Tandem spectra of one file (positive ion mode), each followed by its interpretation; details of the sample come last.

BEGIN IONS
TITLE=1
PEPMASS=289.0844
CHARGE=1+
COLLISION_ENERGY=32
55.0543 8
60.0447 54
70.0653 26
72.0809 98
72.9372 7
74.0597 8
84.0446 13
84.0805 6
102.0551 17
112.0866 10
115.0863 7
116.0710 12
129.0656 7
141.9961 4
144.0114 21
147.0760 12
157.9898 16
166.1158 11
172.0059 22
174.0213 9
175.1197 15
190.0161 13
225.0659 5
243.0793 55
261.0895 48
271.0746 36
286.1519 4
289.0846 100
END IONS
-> Likely iron adduct ion: FeC10H21N2O4+. Confidence 0.65. It comes off at 0.9 min.

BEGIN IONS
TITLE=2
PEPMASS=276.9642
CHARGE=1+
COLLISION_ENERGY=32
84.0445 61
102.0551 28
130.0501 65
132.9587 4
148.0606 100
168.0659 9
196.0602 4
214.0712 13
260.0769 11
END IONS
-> No confident match or formula. The spectrum may be mixed. It comes off at 0.9 min.

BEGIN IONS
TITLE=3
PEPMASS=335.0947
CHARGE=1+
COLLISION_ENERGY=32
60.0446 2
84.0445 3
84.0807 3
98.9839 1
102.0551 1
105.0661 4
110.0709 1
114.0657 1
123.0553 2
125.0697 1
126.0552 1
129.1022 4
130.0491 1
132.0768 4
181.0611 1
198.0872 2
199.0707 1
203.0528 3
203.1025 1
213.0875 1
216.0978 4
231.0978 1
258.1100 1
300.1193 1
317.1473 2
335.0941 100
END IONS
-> Formula candidates: C9H15N6O8+, score 0.23. Losses from the precursor: C5H8O4 to 203.0528. Low-mass fragments fit 129.1022 C6H13N2O+, 126.0552 C6H8NO2+, 123.0553 C6H7N2O+, 110.0709 C5H8N3+, 105.0661 C3H9N2O2+, 102.0551 C4H8NO2+, 84.0807 C5H10N+, 84.0445 C4H6NO+, 60.0446 C2H6NO+. Commonly read as 110.0709 (histidine immonium), 84.0807 (lysine or pipecolate immonium), 84.0445 (glutamate or glutamine fragment), though other structures fit. It comes off at 0.8 min.

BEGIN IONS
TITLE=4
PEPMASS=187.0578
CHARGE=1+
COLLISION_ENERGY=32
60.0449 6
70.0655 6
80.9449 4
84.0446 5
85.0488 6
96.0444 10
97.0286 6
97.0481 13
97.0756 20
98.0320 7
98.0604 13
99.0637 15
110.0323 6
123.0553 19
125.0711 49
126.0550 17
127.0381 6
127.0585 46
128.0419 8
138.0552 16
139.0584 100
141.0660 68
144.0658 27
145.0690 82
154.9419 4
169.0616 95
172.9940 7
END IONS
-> Composition C6H12NaO5+; not identified further. This ion alone may not settle the call. Some main peaks are unassigned, so the spectrum may be mixed. The spectrum may be mixed. It comes off at 0.8 min.

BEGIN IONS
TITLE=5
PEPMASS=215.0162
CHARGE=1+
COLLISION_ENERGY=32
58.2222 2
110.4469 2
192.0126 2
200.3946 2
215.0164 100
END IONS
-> Composition C6H8NaO7+; not identified further. A better scan would help confirm this. It comes off at 0.9 min.

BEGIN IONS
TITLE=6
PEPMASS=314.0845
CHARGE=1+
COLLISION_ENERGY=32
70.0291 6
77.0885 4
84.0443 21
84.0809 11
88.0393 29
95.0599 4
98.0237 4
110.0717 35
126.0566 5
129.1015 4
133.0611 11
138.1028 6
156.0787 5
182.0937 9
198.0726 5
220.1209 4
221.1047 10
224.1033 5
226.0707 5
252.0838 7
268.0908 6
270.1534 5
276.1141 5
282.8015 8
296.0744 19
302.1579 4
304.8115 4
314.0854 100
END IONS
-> Ion formula probably C11H17NNaO8+. This ion alone may not settle the call. The spectrum may be mixed. It comes off at 0.8 min.

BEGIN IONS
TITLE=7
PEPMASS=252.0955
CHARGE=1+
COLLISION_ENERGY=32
138.0163 4 C4H5NNaO3+
155.0429 92 C4H8N2NaO3+
252.0957 100 C9H15N3NaO4+ (precursor)
END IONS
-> [M+Na]+ of C9H15N3O4; probably prolylasparagine, NC(=O)CC(NC(=O)C1CCCN1)C(=O)O or a near isomer. Confidence 0.75. It comes off at 0.9 min.
Ranked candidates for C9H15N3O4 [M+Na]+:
- prolylasparagine, NC(=O)CC(NC(=O)C1CCCN1)C(=O)O (0.75)
- something else (0.25)

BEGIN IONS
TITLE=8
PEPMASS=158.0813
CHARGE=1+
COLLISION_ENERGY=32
70.0652 100 C4H8N+
158.0811 40 C7H12NO3+ (precursor)
END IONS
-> Composition C7H12NO3+; not identified further. Likely class: Carboxylic acids and derivatives. A better scan would help confirm this. Confidence 0.98. It comes off at 0.8 min.

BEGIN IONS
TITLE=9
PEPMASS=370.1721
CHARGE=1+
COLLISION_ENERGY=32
72.0807 4 C4H10N+
110.0715 100 C5H8N3+
138.0667 8 C6H8N3O+
164.1184 20 C9H14N3+
209.1400 54 C10H17N4O+
237.1347 44 C11H17N4O2+
370.1723 36 C15H24N5O6+ (precursor)
END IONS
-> [M+H]+ of C15H23N5O6; a weak lead is CC(C)C(NC(=O)C(N)Cc1cnc[nH]1)C(=O)NC(CC(=O)O)C(=O)O or something close to it. Likely class: Polypeptides. Confidence 0.53. It comes off at 0.8 min.
Ranked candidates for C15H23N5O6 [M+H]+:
- CC(C)C(NC(=O)C(N)Cc1cnc[nH]1)C(=O)NC(CC(=O)O)C(=O)O (0.53)
- something else (0.47)

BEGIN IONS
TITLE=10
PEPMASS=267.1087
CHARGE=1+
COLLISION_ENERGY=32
84.0445 16 C4H6NO+
110.0715 82 C5H8N3+
156.0770 58 C6H10N3O2+
166.0610 9 C7H8N3O2+
176.0819 38 C9H10N3O+
204.0766 11 C10H10N3O2+
221.1034 73 C10H13N4O2+
249.0983 100 C11H13N4O3+
267.1089 64 C11H15N4O4+ (precursor)
END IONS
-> [M+H]+ of C11H14N4O4; a weak lead is O=C1CCC(C(=O)NC(Cc2cnc[nH]2)C(=O)O)N1 or something close to it. Likely class: Carboxylic acids and derivatives. Confidence 0.61. It comes off at 0.8 min.
Ranked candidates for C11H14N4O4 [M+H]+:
- O=C1CCC(C(=O)NC(Cc2cnc[nH]2)C(=O)O)N1 (0.61)
- something else (0.39)

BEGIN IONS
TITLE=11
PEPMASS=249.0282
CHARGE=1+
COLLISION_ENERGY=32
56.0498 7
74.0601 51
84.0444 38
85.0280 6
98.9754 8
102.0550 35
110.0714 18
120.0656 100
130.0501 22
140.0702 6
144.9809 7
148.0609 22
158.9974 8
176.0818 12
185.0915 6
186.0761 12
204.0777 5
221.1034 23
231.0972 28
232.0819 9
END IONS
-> Low-mass fragments fit 148.0609 C5H10NO4+, 130.0501 C5H8NO3+, 110.0714 C5H8N3+, 102.0550 C4H8NO2+, 85.0280 C4H5O2+, 84.0444 C4H6NO+, 74.0601 C3H8NO+, 56.0498 C3H6N+. Commonly read as 110.0714 (histidine immonium), 84.0444 (glutamate or glutamine fragment), though other structures fit. The spectrum may be mixed. It comes off at 0.9 min.

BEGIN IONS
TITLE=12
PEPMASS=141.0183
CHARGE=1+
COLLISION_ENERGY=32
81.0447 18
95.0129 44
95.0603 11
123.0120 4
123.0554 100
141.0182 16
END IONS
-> Composition C6H5O4+; not identified further. May be an in-source fragment. Some main peaks are unassigned, so the spectrum may be mixed. The spectrum may be mixed. It comes off at 0.9 min.

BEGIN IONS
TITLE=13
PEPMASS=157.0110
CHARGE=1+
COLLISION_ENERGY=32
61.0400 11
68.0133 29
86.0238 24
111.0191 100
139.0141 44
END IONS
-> Reads as inorganic or metal-containing ion. A better scan would help confirm this. Confidence 0.78. The spectrum may be mixed. It comes off at 0.9 min.

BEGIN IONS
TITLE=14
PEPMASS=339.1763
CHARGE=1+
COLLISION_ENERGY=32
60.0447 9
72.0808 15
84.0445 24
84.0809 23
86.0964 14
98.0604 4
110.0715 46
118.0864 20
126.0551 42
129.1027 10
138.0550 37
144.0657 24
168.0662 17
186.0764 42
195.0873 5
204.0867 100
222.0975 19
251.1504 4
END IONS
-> Low-mass fragments fit 168.0662 C8H10NO3+, 144.0657 C6H10NO3+, 138.0550 C7H8NO2+, 129.1027 C6H13N2O+, 126.0551 C6H8NO2+, 118.0864 C5H12NO2+, 110.0715 C5H8N3+, 86.0964 C5H12N+, 84.0809 C5H10N+, 84.0445 C4H6NO+, 72.0808 C4H10N+, 60.0447 C2H6NO+. Commonly read as 110.0715 (histidine immonium), 84.0809 (lysine or pipecolate immonium), 84.0445 (glutamate or glutamine fragment), though other structures fit. It comes off at 0.9 min.

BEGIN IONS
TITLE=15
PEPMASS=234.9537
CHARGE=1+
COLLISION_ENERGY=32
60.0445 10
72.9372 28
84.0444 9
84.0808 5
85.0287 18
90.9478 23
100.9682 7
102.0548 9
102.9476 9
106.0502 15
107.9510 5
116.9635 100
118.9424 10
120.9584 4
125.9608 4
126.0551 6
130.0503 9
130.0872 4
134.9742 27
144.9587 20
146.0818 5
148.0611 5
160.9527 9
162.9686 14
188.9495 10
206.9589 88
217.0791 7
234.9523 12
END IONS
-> Reads as inorganic or metal-containing ion. Confidence 0.80. It comes off at 0.9 min.

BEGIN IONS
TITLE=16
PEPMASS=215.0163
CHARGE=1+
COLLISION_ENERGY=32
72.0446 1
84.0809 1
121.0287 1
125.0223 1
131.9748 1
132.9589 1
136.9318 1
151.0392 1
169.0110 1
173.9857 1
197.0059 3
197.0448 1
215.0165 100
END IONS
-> Losses from the precursor: H2O to 197.0059, CH2O2 to 169.0110. It comes off at 0.8 min.

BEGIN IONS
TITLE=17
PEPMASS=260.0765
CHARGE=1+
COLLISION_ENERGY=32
60.0447 8 C2H6NO+
70.0651 4 C4H8N+
74.0599 3 C3H8NO+
84.0445 41 C4H6NO+
84.0808 6 C5H10N+
85.0285 21 C4H5O2+
85.0470 3
88.0397 4 C3H6NO2+
98.9842 2
102.0551 20 C4H8NO2+
110.0239 2 C5H4NO2+
116.0712 4 C5H10NO2+
122.0600 2 C7H8NO+
129.1026 5
130.0502 12 C5H8NO3+
131.0340 5 C5H7O4+
140.0024 3
150.0555 3 C8H8NO2+
166.1147 3
168.0656 44 C8H10NO3+
173.0218 3
175.1200 3
185.0567 3
196.0602 34 C9H10NO4+
214.0710 43 C9H12NO5+
242.0650 36
243.0994 3
260.0770 100 C10H14NO7+ (precursor)
END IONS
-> C10H14NO7+; most likely C10H13NO7 as [M+H]+. No structure assigned. Likely class: Carboxylic acids and derivatives. Confidence 0.84. The spectrum may be mixed. It comes off at 0.9 min.
Ranked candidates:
- O=C(O)CCC(C(=O)O)N1C(=O)CCC1C(=O)O as [M+H]+ (in silico) (0.13)
- 2-(1,3-dicarboxypropylamino)pentanedioic acid, O=C(O)CCC(NC(CCC(=O)O)C(=O)O)C(=O)O as [M+H-H2O]+ (0.05)
- something else (0.82)

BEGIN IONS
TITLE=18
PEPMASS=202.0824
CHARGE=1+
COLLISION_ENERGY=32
114.0664 100 C4H8N3O+
202.0806 17 C7H12N3O4+ (precursor)
END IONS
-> C7H12N3O4+; most likely C7H11N3O4 as [M+H]+. No structure assigned. Confidence 0.73. It comes off at 0.8 min.

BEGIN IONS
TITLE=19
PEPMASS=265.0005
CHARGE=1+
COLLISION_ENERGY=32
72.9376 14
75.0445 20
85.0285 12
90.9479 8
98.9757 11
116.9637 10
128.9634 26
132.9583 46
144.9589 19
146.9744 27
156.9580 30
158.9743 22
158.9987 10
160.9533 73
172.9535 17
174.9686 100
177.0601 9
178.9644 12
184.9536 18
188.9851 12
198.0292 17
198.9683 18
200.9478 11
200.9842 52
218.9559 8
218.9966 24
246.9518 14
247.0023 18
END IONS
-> Reads as inorganic or metal-containing ion. Confidence 0.80. It comes off at 0.8 min.

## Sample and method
Source: Homo sapiens
Acquired on: Thermo Q Exactive HF-X Orbitrap
Study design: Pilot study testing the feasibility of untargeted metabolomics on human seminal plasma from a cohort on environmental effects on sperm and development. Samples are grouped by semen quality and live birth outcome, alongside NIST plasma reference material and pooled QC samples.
Sample metadata: material: seminal plasma; clinical group: low semen quality; birth outcome: Live birth; chromatography: Reversed phase; Acquity UPLC HSS T3 C18 (100 x 2.1mm, 1.8um); seminal quality: LSQ
Dataset: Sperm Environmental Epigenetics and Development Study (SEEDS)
